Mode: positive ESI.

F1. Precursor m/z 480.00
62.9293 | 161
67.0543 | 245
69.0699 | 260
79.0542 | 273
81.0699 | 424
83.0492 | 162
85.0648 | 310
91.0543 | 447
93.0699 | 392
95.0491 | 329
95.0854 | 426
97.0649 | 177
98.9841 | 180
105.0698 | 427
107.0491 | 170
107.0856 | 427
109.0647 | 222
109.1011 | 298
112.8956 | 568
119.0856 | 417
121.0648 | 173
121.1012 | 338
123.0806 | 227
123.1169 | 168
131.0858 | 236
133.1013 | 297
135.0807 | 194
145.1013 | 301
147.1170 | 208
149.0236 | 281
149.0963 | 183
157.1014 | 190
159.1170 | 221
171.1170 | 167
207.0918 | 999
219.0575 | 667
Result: Small ions: 171.1170 C13H15+, 159.1170 C12H15+, 157.1014 C12H13+, 149.0963 C10H13O+, 147.1170 C11H15+, 145.1013 C11H13+, 135.0807 C9H11O+, 133.1013 C10H13+, 131.0858 C10H11+, 123.1169 C9H15+, 123.0806 C8H11O+, 121.1012 C9H13+, 121.0648 C8H9O+, 119.0856 C9H11+, 109.1011 C8H13+, 109.0647 C7H9O+, 107.0856 C8H11+, 107.0491 C7H7O+, 105.0698 C8H9+, 97.0649 C6H9O+, 95.0854 C7H11+, 95.0491 C6H7O+, 93.0699 C7H9+, 91.0543 C7H7+, 85.0648 C5H9O+, 83.0492 C5H7O+, 81.0699 C6H9+, 79.0542 C6H7+, 69.0699 C5H9+, 67.0543 C5H7+. Commonly read as 91.0543 (benzyl or tropylium), though other structures fit. Formula: undetermined. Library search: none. Retention 20.2 min.

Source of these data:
Source given for the study: Water
Preparation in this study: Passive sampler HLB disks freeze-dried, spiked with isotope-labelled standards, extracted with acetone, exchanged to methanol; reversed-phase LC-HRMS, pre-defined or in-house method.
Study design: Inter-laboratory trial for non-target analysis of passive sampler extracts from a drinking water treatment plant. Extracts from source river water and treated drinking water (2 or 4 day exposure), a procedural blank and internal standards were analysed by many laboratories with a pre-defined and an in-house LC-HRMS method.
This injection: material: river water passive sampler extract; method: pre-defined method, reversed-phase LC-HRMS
